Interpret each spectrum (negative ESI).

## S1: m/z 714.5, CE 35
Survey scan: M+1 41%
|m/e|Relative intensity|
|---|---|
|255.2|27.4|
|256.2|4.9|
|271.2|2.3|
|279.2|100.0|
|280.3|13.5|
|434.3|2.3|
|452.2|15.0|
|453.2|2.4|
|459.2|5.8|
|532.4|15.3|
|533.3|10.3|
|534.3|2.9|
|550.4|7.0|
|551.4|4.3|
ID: Ion formula probably C39H73NO8P-. This spectrum alone may not be enough to confirm it. RT = 69.8 min

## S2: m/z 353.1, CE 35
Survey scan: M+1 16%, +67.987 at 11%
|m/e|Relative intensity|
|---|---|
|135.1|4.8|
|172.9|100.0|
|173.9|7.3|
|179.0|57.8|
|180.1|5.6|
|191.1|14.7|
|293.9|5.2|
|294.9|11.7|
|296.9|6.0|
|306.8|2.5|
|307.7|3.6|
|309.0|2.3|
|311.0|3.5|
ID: Ion formula probably C16H17O9-. This spectrum alone may not be enough to confirm it. RT = 18.0 min

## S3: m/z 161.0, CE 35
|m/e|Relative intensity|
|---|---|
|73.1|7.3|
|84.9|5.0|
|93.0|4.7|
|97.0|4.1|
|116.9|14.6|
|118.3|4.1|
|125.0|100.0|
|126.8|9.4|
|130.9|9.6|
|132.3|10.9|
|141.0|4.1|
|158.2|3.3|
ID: Ion formula probably C6H3Cl2O-. This spectrum alone may not be enough to confirm it. RT = 53.6 min.
Possible structures for C6H4Cl2O [M-H]- (probability): 10% 3,4-Dichlorophenol, Oc1ccc(Cl)c(Cl)c1 | 4% 2,3-Dichlorophenol, Oc1cccc(Cl)c1Cl | 3% 2,6-Dichlorophenol, Oc1c(Cl)cccc1Cl | 3% 2,5-Dichlorophenol, Oc1cc(Cl)ccc1Cl | 80% something else

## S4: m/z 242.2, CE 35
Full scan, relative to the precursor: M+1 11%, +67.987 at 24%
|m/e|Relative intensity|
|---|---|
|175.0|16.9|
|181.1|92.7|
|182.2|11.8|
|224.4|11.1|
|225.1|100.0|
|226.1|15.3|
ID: Ion formula probably C13H24NO3-. This spectrum alone may not be enough to confirm it. RT = 51.0 min

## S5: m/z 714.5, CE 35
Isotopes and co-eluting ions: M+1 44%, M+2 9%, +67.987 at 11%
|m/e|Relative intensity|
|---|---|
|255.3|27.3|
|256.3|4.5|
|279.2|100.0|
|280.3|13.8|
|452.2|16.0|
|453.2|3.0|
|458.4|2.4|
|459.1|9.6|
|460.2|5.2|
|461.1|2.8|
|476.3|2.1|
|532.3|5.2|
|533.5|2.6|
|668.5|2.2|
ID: Ion formula probably C39H73NO8P-. This spectrum alone may not be enough to confirm it. RT = 71.9 min

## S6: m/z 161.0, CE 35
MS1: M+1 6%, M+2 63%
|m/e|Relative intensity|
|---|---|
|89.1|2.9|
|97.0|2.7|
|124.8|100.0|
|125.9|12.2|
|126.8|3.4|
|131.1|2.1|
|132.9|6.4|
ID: Ion formula probably C6H3Cl2O-. This spectrum alone may not be enough to confirm it. RT = 59.0 min

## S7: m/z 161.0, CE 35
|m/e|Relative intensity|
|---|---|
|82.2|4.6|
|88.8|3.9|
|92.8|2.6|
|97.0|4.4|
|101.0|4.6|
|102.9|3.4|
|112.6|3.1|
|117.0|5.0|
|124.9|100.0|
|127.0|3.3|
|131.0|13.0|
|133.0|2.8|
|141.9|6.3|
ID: Ion formula probably C6H3Cl2O-. This spectrum alone may not be enough to confirm it. RT = 35.7 min

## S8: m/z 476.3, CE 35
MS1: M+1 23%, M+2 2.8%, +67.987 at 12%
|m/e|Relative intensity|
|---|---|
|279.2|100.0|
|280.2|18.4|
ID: Ion formula probably C23H43NO7P-. This spectrum alone may not be enough to confirm it. RT = 67.9 min

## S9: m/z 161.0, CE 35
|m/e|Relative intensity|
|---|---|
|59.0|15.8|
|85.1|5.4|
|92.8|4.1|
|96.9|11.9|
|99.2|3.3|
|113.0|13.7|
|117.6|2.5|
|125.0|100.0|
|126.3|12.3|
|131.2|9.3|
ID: Ion formula probably C6H3Cl2O-. This spectrum alone may not be enough to confirm it. RT = 51.0 min

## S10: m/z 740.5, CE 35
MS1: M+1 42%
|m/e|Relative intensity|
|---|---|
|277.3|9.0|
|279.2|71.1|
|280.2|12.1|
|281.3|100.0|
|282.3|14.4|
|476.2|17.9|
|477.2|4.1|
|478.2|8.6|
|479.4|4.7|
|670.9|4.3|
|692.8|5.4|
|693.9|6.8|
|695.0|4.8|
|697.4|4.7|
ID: Ion formula probably C41H75NO8P-. This spectrum alone may not be enough to confirm it. RT = 64.4 min

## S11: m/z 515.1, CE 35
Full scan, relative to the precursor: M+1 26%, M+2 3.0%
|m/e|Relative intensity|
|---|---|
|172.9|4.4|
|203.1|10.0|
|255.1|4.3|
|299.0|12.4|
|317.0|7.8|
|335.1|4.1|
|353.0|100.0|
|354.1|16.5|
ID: [M-H]- of C25H24O12; best candidate, uncertain: 3,4-di-O-caffeoylquinic acid, O=C(C=Cc1ccc(O)c(O)c1)OC1CC(O)(C(=O)O)CC(O)C1OC(=O)C=Cc1ccc(O)c(O)c1. This spectrum alone may not be enough to confirm it. RT = 34.2 min.
Possible structures for C25H24O12 [M-H]- (probability): 54% 3,4-di-O-caffeoylquinic acid, O=C(C=Cc1ccc(O)c(O)c1)OC1CC(O)(C(=O)O)CC(O)C1OC(=O)C=Cc1ccc(O)c(O)c1 | 4% Isochlorogenic acid A, O=C(C=Cc1ccc(O)c(O)c1)OC1CC(O)(C(=O)O)CC(OC(=O)C=Cc2ccc(O)c(O)c2)C1O | 42% something else

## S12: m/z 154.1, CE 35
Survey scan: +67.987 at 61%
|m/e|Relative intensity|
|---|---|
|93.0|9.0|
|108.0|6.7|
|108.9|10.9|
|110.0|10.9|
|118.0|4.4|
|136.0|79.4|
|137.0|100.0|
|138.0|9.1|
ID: Ion formula probably C6H8N3O2-. This spectrum alone may not be enough to confirm it. RT = 5.2 min

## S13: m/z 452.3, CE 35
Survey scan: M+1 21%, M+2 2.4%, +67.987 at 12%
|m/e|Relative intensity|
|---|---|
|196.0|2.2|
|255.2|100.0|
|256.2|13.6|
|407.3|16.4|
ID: Ion formula probably C21H43NO7P-. This spectrum alone may not be enough to confirm it. RT = 71.6 min

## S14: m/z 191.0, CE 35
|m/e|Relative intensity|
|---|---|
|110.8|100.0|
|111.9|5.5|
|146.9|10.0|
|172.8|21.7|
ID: Ion formula probably C6H7O7-. This spectrum alone may not be enough to confirm it. RT = 80.1 min

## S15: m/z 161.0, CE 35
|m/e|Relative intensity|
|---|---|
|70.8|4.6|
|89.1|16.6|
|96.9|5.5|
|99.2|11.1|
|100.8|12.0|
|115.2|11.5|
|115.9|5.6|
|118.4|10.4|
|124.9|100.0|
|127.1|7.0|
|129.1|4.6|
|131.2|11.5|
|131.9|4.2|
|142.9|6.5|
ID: Ion formula probably C6H3Cl2O-. This spectrum alone may not be enough to confirm it. RT = 40.0 min

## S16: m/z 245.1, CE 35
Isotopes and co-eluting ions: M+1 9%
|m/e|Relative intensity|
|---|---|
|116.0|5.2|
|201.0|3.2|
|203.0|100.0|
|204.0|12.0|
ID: Ion formula probably C13H13N2O3-. This spectrum alone may not be enough to confirm it. RT = 31.2 min

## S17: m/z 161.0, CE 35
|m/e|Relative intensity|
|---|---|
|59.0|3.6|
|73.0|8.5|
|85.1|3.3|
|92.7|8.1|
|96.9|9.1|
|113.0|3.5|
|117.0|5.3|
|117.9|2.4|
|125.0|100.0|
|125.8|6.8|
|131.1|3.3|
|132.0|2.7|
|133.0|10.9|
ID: Ion formula probably C6H3Cl2O-. This spectrum alone may not be enough to confirm it. RT = 49.5 min

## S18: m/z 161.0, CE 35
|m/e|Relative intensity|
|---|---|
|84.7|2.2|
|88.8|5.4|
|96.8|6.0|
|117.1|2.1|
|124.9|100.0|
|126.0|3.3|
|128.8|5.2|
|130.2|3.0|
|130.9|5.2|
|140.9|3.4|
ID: Ion formula probably C6H3Cl2O-. This spectrum alone may not be enough to confirm it. RT = 45.2 min

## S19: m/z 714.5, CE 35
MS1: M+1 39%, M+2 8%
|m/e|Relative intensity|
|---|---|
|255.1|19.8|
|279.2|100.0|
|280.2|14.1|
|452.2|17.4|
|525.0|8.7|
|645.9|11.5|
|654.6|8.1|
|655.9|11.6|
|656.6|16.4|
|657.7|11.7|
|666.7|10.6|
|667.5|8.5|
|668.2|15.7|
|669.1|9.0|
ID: Ion formula probably C39H73NO8P-. This spectrum alone may not be enough to confirm it. RT = 55.6 min

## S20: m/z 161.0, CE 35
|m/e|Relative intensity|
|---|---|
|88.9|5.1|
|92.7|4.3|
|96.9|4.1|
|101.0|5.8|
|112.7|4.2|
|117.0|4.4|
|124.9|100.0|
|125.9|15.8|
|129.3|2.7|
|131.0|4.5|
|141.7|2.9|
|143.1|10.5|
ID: Ion formula probably C6H3Cl2O-. This spectrum alone may not be enough to confirm it. RT = 42.2 min

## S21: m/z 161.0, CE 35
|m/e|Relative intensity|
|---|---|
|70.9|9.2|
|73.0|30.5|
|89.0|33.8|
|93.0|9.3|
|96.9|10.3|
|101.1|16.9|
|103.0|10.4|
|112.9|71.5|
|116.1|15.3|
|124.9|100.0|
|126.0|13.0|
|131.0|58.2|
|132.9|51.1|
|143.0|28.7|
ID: Ion formula probably C6H3Cl2O-. This spectrum alone may not be enough to confirm it. RT = 17.7 min

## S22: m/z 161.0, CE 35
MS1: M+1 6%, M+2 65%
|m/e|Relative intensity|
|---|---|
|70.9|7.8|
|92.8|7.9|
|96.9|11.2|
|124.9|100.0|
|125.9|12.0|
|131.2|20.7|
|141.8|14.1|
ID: Ion formula probably C6H3Cl2O-. This spectrum alone may not be enough to confirm it. RT = 57.4 min
